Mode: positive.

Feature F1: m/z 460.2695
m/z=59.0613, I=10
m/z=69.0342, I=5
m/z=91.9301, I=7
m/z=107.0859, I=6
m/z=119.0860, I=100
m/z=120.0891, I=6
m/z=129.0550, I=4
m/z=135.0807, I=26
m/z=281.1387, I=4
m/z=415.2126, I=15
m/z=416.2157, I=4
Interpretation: Losses from the precursor: C2H7N to 415.2126. By mass alone: 119.0860 C9H11+, 107.0859 C8H11+, 59.0613 C2H7N2+. No formula scored well. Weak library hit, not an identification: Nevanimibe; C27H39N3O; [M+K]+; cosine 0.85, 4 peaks. RT 0.3 min.

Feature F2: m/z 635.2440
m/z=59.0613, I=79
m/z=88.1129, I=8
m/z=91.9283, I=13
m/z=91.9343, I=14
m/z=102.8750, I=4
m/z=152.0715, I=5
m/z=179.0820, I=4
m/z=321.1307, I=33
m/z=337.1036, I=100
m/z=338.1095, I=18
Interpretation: Likely formula C34H36N4O7 ([M+Na]+, ion C34H36N4NaO7+). This ion alone may not settle the call. RT 1.8 min.
Annotated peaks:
- 179.0820: C9H11N2O2+
- 152.0715: C8H10NO2+
- 88.1129: C5H14N+
- 59.0613: C2H7N2+

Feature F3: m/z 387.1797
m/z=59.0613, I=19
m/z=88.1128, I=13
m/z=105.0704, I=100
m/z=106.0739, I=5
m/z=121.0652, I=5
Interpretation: Likely formula C22H26O6 ([M+H]+, ion C22H27O6+). RT 1.9 min.
Annotated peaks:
- 121.0652: C8H9O+
- 105.0704: C8H9+
Ranked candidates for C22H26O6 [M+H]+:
- Cc1ccc(C2OC3COC(c4ccc(C)cc4)OC3C(C(O)CO)O2)cc1: 51%
- Cc1ccc(C2OCC(C3OC(c4ccc(C)cc4)OC3C(O)CO)O2)cc1: 5%
- Cc1ccc(C2OCC(C(O)C(O)C3COC(c4ccc(C)cc4)O3)O2)cc1: 4%
- other: 40%

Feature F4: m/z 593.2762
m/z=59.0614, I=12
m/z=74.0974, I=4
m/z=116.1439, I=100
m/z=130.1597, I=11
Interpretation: Best ion formula, uncertain: C36H41N4S2+. RT 2.3 min.
Annotated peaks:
- 130.1597: C8H20N+
- 116.1439: C7H18N+
- 74.0974: C4H12N+
- 59.0614: C2H7N2+

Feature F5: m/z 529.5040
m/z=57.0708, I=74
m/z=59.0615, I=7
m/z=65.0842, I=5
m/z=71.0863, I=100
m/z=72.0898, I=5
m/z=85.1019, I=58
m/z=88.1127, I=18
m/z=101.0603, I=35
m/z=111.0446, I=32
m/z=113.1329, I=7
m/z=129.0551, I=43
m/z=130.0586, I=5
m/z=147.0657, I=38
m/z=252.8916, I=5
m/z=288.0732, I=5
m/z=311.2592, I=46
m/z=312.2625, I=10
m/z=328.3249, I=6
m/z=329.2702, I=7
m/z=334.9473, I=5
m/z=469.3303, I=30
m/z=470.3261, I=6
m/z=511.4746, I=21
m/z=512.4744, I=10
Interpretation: Likely formula C32H62O4 ([M+NH4]+, ion C32H66NO4+). Class: Fatty Acyls. The selected precursor is its M+1 isotope peak. RT 9.6 min.

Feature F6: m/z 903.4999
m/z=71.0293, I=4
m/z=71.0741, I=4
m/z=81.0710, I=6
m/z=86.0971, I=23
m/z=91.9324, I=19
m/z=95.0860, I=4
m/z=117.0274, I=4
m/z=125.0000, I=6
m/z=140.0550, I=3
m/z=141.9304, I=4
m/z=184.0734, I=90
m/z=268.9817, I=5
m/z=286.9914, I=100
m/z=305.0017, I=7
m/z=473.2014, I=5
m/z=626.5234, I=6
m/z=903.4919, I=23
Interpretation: By mass alone: 86.0971 C5H12N+, 81.0710 C6H9+. No formula scored well. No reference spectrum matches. RT 10.4 min.

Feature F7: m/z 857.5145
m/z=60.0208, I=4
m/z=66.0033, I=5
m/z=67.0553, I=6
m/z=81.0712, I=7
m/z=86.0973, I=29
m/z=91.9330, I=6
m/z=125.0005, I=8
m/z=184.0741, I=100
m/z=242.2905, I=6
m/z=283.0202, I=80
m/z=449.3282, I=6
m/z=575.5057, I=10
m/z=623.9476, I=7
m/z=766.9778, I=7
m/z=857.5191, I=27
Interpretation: By mass alone: 86.0973 C5H12N+, 81.0712 C6H9+, 67.0553 C5H7+. No formula scored well. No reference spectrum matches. RT 10.7 min.

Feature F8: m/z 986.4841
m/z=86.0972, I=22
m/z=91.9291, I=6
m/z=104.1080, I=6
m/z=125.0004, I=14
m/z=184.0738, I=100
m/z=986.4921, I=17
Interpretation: By mass alone: 104.1080 C5H14NO+, 86.0972 C5H12N+. No formula scored well. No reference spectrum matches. RT 11.0 min.

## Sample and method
Species: Homo sapiens
MS platform: Q-Exactive
Study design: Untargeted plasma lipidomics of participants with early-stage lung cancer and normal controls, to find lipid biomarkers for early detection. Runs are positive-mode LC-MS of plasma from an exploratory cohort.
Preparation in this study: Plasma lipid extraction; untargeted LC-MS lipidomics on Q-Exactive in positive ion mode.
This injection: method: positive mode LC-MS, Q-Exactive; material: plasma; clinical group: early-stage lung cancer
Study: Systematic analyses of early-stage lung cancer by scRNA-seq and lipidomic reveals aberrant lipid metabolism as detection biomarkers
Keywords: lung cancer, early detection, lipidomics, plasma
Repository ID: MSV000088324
